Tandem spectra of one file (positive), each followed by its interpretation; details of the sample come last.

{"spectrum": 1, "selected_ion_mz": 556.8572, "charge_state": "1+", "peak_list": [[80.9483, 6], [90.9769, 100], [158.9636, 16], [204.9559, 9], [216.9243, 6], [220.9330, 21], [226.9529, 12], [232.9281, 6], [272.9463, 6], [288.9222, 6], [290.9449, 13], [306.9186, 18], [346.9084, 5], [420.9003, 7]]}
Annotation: Reads as inorganic or metal-containing ion. Retention time: 63 s. Collision energy 30.

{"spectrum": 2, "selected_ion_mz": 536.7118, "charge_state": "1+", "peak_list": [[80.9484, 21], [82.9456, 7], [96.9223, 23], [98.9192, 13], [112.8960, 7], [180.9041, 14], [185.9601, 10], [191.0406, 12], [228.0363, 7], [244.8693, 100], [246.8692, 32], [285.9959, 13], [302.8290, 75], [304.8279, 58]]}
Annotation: Reads as inorganic or metal-containing ion. Retention time: 72 s. Collision energy 30.

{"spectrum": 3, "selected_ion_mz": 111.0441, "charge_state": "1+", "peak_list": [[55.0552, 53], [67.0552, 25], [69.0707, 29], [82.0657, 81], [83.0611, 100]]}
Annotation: The ion is C6H7O2+. A better scan would help confirm this. Retention time: 80 s. Collision energy 30.

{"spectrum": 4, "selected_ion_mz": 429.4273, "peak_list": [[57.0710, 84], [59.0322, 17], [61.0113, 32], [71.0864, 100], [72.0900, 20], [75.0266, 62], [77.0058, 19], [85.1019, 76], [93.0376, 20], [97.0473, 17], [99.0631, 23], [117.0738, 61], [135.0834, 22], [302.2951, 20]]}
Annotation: By mass alone: 85.1019 C6H13+. No confident formula. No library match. Retention time: 45 s. Collision energy 30.

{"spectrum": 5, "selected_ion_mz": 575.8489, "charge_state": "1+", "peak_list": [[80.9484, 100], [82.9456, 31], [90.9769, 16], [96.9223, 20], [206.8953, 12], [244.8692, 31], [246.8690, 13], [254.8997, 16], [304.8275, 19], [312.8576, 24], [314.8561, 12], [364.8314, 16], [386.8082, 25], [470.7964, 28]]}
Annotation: Reads as inorganic or metal-containing ion. Retention time: 67 s. Collision energy 30.

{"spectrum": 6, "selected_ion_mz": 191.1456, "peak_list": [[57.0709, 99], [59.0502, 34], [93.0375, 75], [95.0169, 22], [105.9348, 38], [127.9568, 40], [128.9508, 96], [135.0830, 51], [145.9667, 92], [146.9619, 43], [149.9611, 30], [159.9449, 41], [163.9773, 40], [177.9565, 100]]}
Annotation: Losses from the precursor: C4H8 to 135.0830. No confident formula. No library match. Retention time: 48 s. Collision energy 30.

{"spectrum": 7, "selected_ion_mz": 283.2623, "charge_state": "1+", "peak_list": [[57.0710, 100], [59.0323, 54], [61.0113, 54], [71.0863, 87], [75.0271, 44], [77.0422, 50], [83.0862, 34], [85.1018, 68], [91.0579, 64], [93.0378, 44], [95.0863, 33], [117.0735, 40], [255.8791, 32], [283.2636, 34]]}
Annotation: The ion is C18H35O2+. Retention time: 55 s. Collision energy 30.

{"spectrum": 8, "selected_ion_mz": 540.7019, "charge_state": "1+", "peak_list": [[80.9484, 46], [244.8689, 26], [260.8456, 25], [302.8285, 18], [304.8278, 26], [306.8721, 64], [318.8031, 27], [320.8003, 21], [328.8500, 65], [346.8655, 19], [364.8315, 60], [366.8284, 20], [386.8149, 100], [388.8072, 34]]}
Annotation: Reads as inorganic or metal-containing ion. Retention time: 68 s. Collision energy 30.

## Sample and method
Organism: Homo sapiens
Instrument: Agilent 6545 QTOF
Material: breast cancer cells
Strain: MDA-MB-231
Extract: 80% methanol
Genotype: KDM2B knockdown (shKDM2B)
Sample: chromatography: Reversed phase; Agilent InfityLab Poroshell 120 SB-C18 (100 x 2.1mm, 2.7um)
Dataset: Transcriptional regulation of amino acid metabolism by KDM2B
